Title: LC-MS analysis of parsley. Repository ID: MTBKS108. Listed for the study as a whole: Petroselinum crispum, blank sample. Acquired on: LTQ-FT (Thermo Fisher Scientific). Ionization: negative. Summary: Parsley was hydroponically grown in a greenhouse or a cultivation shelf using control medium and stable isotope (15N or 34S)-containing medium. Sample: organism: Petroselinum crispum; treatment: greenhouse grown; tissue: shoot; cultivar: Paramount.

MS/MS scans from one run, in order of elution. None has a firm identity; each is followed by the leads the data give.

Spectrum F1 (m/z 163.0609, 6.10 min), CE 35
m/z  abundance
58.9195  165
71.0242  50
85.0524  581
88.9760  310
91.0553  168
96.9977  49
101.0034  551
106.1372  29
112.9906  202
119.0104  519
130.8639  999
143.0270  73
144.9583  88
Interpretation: Best ion formula, uncertain: C6H11O5-. Some main peaks are unassigned, so the spectrum may be mixed.

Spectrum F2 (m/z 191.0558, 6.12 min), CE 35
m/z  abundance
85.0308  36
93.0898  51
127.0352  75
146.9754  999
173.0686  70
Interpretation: C7H11O6-; most likely C7H12O6 as [M-H]-. No structure assigned. Some main peaks are unassigned, so the spectrum may be mixed. The spectrum may be mixed.

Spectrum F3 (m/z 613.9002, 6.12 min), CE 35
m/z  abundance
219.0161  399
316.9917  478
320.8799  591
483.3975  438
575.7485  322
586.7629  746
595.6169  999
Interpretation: Likely inorganic or metal-containing ion. Confidence 0.65. The spectrum may be mixed.

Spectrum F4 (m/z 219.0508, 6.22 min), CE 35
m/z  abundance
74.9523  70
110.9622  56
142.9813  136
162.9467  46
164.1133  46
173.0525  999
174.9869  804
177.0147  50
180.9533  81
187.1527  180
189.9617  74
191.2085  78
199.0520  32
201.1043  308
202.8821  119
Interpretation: Best ion formula, uncertain: C8H11O7-. A better scan would help confirm this. Some main peaks are unassigned, so the spectrum may be mixed.

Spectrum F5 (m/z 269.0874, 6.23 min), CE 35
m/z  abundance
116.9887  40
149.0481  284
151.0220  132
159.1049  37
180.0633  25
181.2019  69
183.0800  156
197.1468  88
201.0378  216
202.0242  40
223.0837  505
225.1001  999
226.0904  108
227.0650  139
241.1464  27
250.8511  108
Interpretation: Best ion formula, uncertain: C9H17O9-. Another ion of the same compound would help confirm this. The spectrum may be mixed.

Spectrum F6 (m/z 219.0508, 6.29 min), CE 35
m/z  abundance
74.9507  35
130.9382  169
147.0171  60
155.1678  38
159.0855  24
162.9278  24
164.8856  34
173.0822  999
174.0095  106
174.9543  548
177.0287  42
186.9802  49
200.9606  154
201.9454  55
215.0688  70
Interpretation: Best ion formula, uncertain: C8H11O7-. A better scan would help confirm this. Some main peaks are unassigned, so the spectrum may be mixed.

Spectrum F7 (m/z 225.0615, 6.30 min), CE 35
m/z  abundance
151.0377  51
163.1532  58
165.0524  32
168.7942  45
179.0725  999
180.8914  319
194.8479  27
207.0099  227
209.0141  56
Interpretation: Ion formula C7H13O8-; adduct and structure open. A better scan would help confirm this. Some main peaks are unassigned, so the spectrum may be mixed.

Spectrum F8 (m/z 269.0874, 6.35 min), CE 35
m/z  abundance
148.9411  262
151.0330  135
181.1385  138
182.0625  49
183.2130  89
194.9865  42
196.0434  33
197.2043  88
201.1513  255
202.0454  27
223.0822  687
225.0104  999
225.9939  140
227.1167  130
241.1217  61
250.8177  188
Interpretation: Best ion formula, uncertain: C9H17O9-. Another ion of the same compound would help confirm this. Some main peaks are unassigned, so the spectrum may be mixed. The spectrum may be mixed.

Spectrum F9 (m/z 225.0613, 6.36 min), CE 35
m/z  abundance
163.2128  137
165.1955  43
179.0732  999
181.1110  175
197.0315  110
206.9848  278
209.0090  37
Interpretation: Ion formula C7H13O8-; adduct and structure open. A better scan would help confirm this. Some main peaks are unassigned, so the spectrum may be mixed.

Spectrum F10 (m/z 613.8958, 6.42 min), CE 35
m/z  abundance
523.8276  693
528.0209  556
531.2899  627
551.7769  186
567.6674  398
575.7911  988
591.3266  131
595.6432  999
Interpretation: Likely inorganic or metal-containing ion. Confidence 0.65. The spectrum may be mixed.

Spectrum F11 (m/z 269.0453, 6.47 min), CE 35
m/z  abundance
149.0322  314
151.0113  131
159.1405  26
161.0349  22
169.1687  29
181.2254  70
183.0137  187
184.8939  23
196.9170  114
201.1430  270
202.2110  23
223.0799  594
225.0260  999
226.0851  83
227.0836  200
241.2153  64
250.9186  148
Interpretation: Best ion formula, uncertain: C15H9O5-. Some main peaks are unassigned, so the spectrum may be mixed.

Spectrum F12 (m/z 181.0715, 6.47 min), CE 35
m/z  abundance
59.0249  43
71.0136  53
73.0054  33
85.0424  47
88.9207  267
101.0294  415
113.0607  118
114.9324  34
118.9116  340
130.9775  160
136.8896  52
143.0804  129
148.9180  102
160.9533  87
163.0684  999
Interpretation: Best ion formula, uncertain: C6H13O6-. Some main peaks are unassigned, so the spectrum may be mixed.

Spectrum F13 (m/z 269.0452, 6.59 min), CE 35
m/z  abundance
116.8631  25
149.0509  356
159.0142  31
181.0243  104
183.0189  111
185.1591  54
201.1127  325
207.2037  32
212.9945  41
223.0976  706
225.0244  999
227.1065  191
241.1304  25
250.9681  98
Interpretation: Best ion formula, uncertain: C15H9O5-. A better scan would help confirm this. Some main peaks are unassigned, so the spectrum may be mixed.

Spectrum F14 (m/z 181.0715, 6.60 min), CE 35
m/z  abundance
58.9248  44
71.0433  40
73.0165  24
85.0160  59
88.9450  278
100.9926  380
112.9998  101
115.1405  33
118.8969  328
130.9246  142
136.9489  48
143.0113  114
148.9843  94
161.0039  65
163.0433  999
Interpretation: Best ion formula, uncertain: C6H13O6-. A better scan would help confirm this. Some main peaks are unassigned, so the spectrum may be mixed. The spectrum may be mixed.

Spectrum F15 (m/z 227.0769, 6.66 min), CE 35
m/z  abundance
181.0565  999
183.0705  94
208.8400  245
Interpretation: Best ion formula, uncertain: C7H15O8-. A better scan would help confirm this. Some main peaks are unassigned, so the spectrum may be mixed.

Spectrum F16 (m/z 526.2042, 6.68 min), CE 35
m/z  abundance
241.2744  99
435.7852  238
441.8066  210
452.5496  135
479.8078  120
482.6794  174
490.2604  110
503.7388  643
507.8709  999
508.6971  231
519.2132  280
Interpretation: Best ion formula, uncertain: C23H32N3O11-. Some main peaks are unassigned, so the spectrum may be mixed. The spectrum may be mixed.

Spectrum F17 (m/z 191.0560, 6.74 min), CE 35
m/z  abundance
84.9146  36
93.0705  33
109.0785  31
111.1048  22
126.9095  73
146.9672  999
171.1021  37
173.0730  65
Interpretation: Best ion formula, uncertain: C7H11O6-. Some main peaks are unassigned, so the spectrum may be mixed. The spectrum may be mixed.

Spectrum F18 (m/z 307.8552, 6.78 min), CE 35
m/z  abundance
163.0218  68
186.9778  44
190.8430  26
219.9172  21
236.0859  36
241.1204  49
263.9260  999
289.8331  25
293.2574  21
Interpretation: Likely inorganic or metal-containing ion. A better scan would help confirm this. Confidence 0.78.

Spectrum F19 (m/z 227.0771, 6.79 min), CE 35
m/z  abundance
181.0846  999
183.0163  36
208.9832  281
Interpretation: Best ion formula, uncertain: C7H15O8-. A better scan would help confirm this. Some main peaks are unassigned, so the spectrum may be mixed. The spectrum may be mixed.

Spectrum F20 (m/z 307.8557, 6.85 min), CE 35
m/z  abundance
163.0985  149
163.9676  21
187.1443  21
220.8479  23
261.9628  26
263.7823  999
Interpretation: Likely inorganic or metal-containing ion. A better scan would help confirm this. Confidence 0.78.

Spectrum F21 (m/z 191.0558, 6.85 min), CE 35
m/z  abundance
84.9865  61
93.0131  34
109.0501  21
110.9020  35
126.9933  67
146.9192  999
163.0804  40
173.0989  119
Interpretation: Best ion formula, uncertain: C7H11O6-. Some main peaks are unassigned, so the spectrum may be mixed. The spectrum may be mixed.

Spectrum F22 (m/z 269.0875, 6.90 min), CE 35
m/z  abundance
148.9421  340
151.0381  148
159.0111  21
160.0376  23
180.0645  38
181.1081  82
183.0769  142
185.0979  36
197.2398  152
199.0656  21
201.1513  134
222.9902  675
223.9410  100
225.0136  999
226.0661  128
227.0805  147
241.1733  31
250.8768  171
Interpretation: Best ion formula, uncertain: C9H17O9-. Another ion of the same compound would help confirm this. Some main peaks are unassigned, so the spectrum may be mixed. The spectrum may be mixed.

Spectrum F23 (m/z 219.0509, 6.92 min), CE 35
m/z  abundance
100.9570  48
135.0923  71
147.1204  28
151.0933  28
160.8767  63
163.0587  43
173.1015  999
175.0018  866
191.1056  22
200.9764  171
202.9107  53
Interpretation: Best ion formula, uncertain: C8H11O7-. A better scan would help confirm this. Some main peaks are unassigned, so the spectrum may be mixed.

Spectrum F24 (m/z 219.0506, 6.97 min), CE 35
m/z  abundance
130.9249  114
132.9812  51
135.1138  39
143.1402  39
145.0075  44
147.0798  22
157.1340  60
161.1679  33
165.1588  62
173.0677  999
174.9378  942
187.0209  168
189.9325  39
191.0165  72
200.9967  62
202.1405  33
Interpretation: Best ion formula, uncertain: C8H11O7-. A better scan would help confirm this. Some main peaks are unassigned, so the spectrum may be mixed.

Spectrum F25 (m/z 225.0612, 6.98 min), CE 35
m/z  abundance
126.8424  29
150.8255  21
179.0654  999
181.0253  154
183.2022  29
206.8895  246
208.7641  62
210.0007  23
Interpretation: Best ion formula, uncertain: C7H13O8-. A better scan would help confirm this. Some main peaks are unassigned, so the spectrum may be mixed. The spectrum may be mixed.
